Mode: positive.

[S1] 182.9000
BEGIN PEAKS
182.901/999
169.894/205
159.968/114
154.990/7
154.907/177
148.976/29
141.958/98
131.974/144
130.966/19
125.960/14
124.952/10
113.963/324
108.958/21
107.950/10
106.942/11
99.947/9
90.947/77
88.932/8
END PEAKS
Reads as inorganic or metal-containing ion. Confidence 0.80. Retention 36 s.

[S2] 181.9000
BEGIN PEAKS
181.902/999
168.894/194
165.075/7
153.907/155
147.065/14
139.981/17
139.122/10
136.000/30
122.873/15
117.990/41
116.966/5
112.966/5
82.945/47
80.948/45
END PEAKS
Reads as inorganic or metal-containing ion. Confidence 0.80. Retention 36 s.

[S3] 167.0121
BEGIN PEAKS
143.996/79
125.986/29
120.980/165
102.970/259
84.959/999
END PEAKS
Reads as inorganic or metal-containing ion. Confidence 0.80. Retention 37 s.

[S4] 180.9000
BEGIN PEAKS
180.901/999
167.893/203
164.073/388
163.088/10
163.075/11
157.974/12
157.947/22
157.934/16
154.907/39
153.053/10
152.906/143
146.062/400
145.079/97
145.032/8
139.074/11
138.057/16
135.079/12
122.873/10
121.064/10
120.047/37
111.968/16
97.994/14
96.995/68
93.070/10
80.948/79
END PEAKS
Reads as inorganic or metal-containing ion. A better scan would help confirm this. Confidence 0.78. Retention 37 s.

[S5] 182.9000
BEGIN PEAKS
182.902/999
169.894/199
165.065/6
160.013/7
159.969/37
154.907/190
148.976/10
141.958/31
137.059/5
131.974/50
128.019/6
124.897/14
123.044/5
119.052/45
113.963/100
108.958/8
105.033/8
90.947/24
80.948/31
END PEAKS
Reads as inorganic or metal-containing ion. Confidence 0.80. Retention 42 s.

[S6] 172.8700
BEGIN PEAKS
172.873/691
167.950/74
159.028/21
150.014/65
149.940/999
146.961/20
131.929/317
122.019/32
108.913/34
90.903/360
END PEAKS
Reads as inorganic or metal-containing ion. Confidence 0.80. Retention 43 s.

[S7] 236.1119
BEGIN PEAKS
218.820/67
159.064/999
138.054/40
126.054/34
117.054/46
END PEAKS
Likely triacetin, CC(=O)OCC(COC(C)=O)OC(C)=O (C9H14O6, [M+NH4]+). Confidence 0.79. Retention 50 s.
Assigned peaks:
  159.064 = C7H11O4+
  117.054 = C5H9O3+
Possible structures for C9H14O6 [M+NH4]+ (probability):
  triacetin, CC(=O)OCC(COC(C)=O)OC(C)=O, p=0.79
  1,1-diacetyloxypropan-2-yl acetate, CC(=O)OC(C)C(OC(C)=O)OC(C)=O, p=0.04
  other, p=0.17

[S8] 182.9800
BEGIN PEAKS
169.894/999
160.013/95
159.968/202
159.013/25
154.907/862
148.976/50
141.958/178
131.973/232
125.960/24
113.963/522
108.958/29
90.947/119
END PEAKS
Reads as inorganic or metal-containing ion. Confidence 0.80. Retention 51 s.

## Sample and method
Source given for the study: environmental samples
Instrument: Q Exactive
Extract: solid phase extraction (PPL), methanol
Setting: Amazon rain-forest soil
Method: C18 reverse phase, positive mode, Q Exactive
Material: soil dissolved organic matter
Study: Soil DOM
Tags: DOM, Dissolved Organic Matter, Environmnetal Metabolomics, Soil
